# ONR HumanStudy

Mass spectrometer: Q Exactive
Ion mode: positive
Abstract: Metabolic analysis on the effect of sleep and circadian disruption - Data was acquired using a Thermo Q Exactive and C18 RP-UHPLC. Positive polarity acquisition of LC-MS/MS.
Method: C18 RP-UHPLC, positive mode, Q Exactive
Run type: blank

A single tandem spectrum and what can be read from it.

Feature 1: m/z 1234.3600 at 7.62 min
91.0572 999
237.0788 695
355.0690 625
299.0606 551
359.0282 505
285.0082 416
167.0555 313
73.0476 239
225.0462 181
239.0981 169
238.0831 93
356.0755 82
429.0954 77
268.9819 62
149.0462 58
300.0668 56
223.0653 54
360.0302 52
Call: Likely siloxane background ion.
